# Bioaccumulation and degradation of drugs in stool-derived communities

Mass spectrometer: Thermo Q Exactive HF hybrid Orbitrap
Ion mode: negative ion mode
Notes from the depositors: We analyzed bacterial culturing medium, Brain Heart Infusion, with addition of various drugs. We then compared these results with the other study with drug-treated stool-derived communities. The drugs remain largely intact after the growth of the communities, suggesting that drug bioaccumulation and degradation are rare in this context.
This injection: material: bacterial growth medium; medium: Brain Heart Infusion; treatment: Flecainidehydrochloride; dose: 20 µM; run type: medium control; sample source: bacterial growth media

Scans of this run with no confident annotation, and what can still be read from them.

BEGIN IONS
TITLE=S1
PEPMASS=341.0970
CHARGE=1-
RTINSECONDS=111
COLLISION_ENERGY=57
68.995 100 CF3-
112.985 79 C2F3O2-
243.175 21
272.174 22
280.903 22
284.073 23 C10H13F3NO5- (loss of C2H3NO)
END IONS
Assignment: [M+CF3COO]- of C10H16N2O4; probably Pyroglutamylvaline, CC(C)C(NC(=O)C1CCC(=O)N1)C(=O)O or a near isomer. Likely class: Carboxylic acids and derivatives. Another ion of the same compound would help confirm this.

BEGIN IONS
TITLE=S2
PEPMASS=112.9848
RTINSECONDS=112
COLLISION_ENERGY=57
68.995 100 CF3- (loss of CO2)
112.985 3 precursor
END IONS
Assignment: [M-H]- of C2HF3O2, probably Trifluoroacetic acid, O=C(O)C(F)(F)F. Likely class: Carboxylic acids and derivatives. This scan alone may not settle the call.
Ranked candidates for C2HF3O2 [M-H]-: 0.77 Trifluoroacetic acid, O=C(O)C(F)(F)F | 0.23 other

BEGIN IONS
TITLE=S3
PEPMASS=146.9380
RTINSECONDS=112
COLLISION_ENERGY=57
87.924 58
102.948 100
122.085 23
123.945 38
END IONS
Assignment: Reads as iron adduct ion (FeC2H3O4-).

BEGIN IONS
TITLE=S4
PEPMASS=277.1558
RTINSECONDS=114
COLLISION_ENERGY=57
70.895 3
78.913 3
79.956 9
127.051 4 C5H7N2O2-
130.087 25 C6H12NO2-
141.103 10 C7H13N2O-
156.179 3
277.156 100 precursor
END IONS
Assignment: Tentatively H-Phe-Leu-OH, CC(C)CC(NC(=O)C(N)Cc1ccccc1)C(=O)O or a related isomer (C15H22N2O3, [M-H]-). Likely class: Carboxylic acids and derivatives.
Ranked candidates for C15H22N2O3 [M-H]-: 0.15 H-Phe-Leu-OH, CC(C)CC(NC(=O)C(N)Cc1ccccc1)C(=O)O | 0.13 Phenylalanylisoleucine, CCC(C)C(NC(=O)C(N)Cc1ccccc1)C(=O)O | 0.72 other

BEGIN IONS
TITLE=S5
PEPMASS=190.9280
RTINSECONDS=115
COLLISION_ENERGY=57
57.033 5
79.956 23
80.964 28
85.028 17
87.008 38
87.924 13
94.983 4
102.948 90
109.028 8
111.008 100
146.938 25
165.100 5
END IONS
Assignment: Likely inorganic or metal-containing ion. The spectrum may be mixed.

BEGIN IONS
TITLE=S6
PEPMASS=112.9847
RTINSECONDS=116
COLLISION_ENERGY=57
68.995 100 CF3- (loss of CO2)
112.985 4 precursor
END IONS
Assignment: [M-H]- of C2HF3O2, probably Trifluoroacetic acid, O=C(O)C(F)(F)F. Likely class: Carboxylic acids and derivatives. This scan alone may not settle the call.
Ranked candidates for C2HF3O2 [M-H]-: 0.77 Trifluoroacetic acid, O=C(O)C(F)(F)F | 0.23 other

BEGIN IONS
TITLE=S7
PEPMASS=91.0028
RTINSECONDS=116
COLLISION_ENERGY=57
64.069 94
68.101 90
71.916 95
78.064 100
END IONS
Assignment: Likely inorganic or metal-containing ion. This scan alone may not settle the call.

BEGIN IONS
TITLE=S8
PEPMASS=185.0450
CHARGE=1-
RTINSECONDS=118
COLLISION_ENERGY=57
55.018 18 C3H3O-
57.034 9 C3H5O-
59.013 29 C2H3O2-
73.028 11 C3H5O2-
74.024 47
83.013 12 C4H3O2-
85.029 45 C4H5O2-
87.008 20 C3H3O3- (loss of C5H6O2)
99.044 46 C5H7O2- (loss of C3H2O3)
100.003 17
111.008 67 C5H3O3- (loss of C3H6O2)
113.023 32 C5H5O3- (loss of C3H4O2)
123.044 23 C7H7O2- (loss of CH2O3)
125.024 49 C6H5O3- (loss of C2H4O2)
143.034 17 C6H7O4- (loss of C2H2O)
167.034 45 C8H7O4- (loss of H2O)
185.045 100 precursor
END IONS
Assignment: Tentative composition C8H9O5-. This spectrum alone may not be enough to confirm it.

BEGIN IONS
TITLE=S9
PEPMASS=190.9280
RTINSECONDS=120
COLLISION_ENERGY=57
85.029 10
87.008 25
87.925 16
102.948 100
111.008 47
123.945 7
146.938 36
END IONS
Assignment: Likely inorganic or metal-containing ion.

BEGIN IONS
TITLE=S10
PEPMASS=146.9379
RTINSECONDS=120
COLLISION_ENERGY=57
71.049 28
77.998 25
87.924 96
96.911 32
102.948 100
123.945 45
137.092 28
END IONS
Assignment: Reads as iron adduct ion (FeC2H3O4-).

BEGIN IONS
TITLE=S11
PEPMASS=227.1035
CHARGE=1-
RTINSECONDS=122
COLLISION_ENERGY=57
80.964 4
82.029 21 C4H4NO-
84.022 4
91.089 4
112.040 6 C5H6NO2-
116.071 7 C5H10NO2-
127.087 13 C6H11N2O-
183.114 51 C9H15N2O2- (loss of CO2)
197.163 4
227.104 100 precursor
END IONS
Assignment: [M-H]- of C10H16N2O4; probably Pyroglutamylvaline, CC(C)C(NC(=O)C1CCC(=O)N1)C(=O)O or a near isomer. Likely class: Carboxylic acids and derivatives.
Ranked candidates for C10H16N2O4 [M-H]-: 0.84 Pyroglutamylvaline, CC(C)C(NC(=O)C1CCC(=O)N1)C(=O)O | 0.04 2-[(5-oxopyrrolidine-2-carbonyl)amino]pentanoic acid, CCCC(NC(=O)C1CCC(=O)N1)C(=O)O | 0.12 other

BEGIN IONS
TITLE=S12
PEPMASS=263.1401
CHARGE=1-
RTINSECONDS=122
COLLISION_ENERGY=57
84.017 6
99.987 6
106.029 6 C6H4NO-
116.016 5
116.071 20 C5H10NO2-
127.087 12 C6H11N2O-
202.121 7 C13H16NO- (loss of CH3NO2)
263.140 100 precursor
END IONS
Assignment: [M-H]- of C14H20N2O3; probably Phenylalanylvaline, CC(C)C(NC(=O)C(N)Cc1ccccc1)C(=O)O or a near isomer. Likely class: Carboxylic acids and derivatives.
Ranked candidates for C14H20N2O3 [M-H]-: 0.74 Phenylalanylvaline, CC(C)C(NC(=O)C(N)Cc1ccccc1)C(=O)O | 0.26 other

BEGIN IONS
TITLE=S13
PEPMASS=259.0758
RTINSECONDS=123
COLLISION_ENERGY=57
55.950 3
82.029 8 C4H4NO-
131.001 3
167.082 26 C8H11N2O2- (loss of C2H4O2S)
211.073 7 C9H11N2O4- (loss of CH4S)
215.085 19 C9H15N2O2S- (loss of CO2)
259.076 100 precursor
END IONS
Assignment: [M-H]- of C10H16N2O4S; probably PyroGlu-Met, CSCCC(NC(=O)C1CCC(=O)N1)C(=O)O or a near isomer. Likely class: Carboxylic acids and derivatives.
Ranked candidates for C10H16N2O4S [M-H]-: 0.71 PyroGlu-Met, CSCCC(NC(=O)C1CCC(=O)N1)C(=O)O | 0.29 other

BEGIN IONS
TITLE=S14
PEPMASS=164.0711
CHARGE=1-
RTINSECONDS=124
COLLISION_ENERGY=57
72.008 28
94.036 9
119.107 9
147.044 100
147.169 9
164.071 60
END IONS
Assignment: Losses from the precursor: NH3 to 147.044. No confident formula. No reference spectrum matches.

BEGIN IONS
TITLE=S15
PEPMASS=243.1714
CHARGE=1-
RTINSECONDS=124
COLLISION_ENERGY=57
69.987 2
89.976 2
104.947 2
130.086 18 C6H12NO2-
199.181 11 C11H23N2O- (loss of CO2)
243.171 100 precursor
END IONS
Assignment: Tentative composition C12H23N2O3-. Likely class: Carboxylic acids and derivatives.
Ranked candidates for C12H24N2O3 [M-H]-: 0.28 H-Leu-Ile-OH, CCC(C)C(NC(=O)C(N)CC(C)C)C(=O)O | 0.05 Leucylleucine, CC(C)CC(N)C(=O)NC(CC(C)C)C(=O)O | 0.67 other

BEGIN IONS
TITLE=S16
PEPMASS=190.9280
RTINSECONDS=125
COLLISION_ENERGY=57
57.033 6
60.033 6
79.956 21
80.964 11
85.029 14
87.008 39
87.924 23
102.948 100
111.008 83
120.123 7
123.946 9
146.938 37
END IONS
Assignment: Likely inorganic or metal-containing ion.

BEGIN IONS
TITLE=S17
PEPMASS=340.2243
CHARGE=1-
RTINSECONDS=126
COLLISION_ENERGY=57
61.987 9
95.058 9
130.087 23 C6H12NO2-
183.150 31 C10H19N2O-
235.880 9
300.287 9
309.869 9
340.224 100 precursor
END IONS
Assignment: Tentative composition C17H30N3O4-.

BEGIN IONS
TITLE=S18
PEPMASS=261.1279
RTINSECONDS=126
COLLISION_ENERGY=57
72.890 3
79.956 2
80.964 24 HO3S-
82.029 4 C4H4NO-
97.078 3
130.087 20 C6H12NO2-
167.082 6 C8H11N2O2- (loss of C3H10OS)
217.081 4
261.128 100 precursor
END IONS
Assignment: Tentative composition C11H21N2O3S-.
Ranked candidates for C11H22N2O3S [M-H]-: 0.15 methionylisoleucine, CCC(C)C(NC(=O)C(N)CCSC)C(=O)O | 0.07 Met-Leu, CSCCC(N)C(=O)NC(CC(C)C)C(=O)O | 0.78 other

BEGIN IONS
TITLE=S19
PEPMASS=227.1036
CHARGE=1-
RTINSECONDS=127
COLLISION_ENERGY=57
80.964 13
82.029 24 C4H4NO-
92.995 7
127.087 18 C6H11N2O-
146.904 6
183.113 62 C9H15N2O2- (loss of CO2)
227.103 100 precursor
END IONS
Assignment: [M-H]- of C10H16N2O4; probably Pyroglutamylvaline, CC(C)C(NC(=O)C1CCC(=O)N1)C(=O)O or a near isomer. Likely class: Carboxylic acids and derivatives.
Ranked candidates for C10H16N2O4 [M-H]-: 0.82 Pyroglutamylvaline, CC(C)C(NC(=O)C1CCC(=O)N1)C(=O)O | 0.04 2-[(5-oxopyrrolidine-2-carbonyl)amino]pentanoic acid, CCCC(NC(=O)C1CCC(=O)N1)C(=O)O | 0.14 other
